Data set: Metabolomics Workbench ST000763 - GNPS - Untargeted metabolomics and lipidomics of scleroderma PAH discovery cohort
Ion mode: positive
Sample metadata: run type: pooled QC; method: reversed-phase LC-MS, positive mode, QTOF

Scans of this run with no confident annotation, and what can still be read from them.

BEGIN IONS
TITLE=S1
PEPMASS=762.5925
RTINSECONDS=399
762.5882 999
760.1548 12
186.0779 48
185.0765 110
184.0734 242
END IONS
Tentatively the lipid PC 34:1 (C42H82NO8P, [M+H]+). The selected precursor is its M+2 isotope peak. Estimated probability 0.64.

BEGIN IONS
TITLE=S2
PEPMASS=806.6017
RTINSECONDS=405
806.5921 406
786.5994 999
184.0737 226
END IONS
Ion formula probably C47H85NO7P+. A better scan would help confirm this. Some main peaks are unassigned, so the spectrum may be mixed.

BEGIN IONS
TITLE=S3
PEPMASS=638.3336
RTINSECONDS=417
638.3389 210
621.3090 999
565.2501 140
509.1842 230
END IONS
Ion formula probably C33H54NO7P2+. Estimated probability 0.59.
Annotated peaks: m/z 638.3389 C33H54NO7P2+ precursor; m/z 621.3090 C33H51O7P2+ (NH3 lost); m/z 565.2501 C29H43O7P2+ (C4H11N lost); m/z 509.1842 C25H35O7P2+
Candidates for C33H50O7P2 [M+NH4]+, with the chance of each: CC(C)(C)c1ccc(OP2OCC3(CO2)COP(=O)(Oc2ccc(C(C)(C)C)cc2C(C)(C)C)OC3)c(C(C)(C)C)c1: 0.39; other: 0.61

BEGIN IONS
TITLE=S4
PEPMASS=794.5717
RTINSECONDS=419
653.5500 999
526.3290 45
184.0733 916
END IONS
Ion formula probably C45H81NO8P+.

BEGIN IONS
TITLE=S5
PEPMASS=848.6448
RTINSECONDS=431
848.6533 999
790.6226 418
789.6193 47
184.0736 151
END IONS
Tentatively the lipid PC O-42:7 (C50H88NO7P, [M+H]+). The selected precursor is its M+2 isotope peak. Estimated probability 0.56.

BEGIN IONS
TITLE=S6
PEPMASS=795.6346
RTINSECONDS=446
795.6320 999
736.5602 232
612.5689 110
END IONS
C44H89N2NaO6P+; most likely C44H89N2O6P as [M+Na]+. No structure assigned. Likely class: Sphingolipids. Estimated probability 0.95.
Annotated peaks: m/z 795.6320 C44H89N2NaO6P+ precursor; m/z 736.5602 C41H80NNaO6P+ (C3H9N lost); m/z 612.5689 C39H75NNaO2+

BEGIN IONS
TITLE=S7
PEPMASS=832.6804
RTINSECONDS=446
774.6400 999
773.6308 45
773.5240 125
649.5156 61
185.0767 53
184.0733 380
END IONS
C47H95NO8P+; most likely C47H94NO8P as [M+H]+. No structure assigned. A better scan would help confirm this. Estimated probability 0.74.
Annotated peaks: m/z 774.6400 C44H89NO7P+ (C3H6O lost); m/z 649.5156 C36H74O7P+; m/z 184.0733 C5H15NO4P+

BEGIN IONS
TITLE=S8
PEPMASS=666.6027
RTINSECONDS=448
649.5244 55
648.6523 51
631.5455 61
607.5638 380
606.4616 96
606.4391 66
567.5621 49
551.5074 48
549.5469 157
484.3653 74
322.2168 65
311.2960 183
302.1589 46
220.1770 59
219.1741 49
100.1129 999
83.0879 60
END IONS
Ion formula probably C41H80NO5+. Estimated probability 0.75.
Annotated peaks: m/z 607.5638 C39H75O4+ (C2H5NO lost); m/z 311.2960 C20H39O2+; m/z 219.1741 C15H23O+
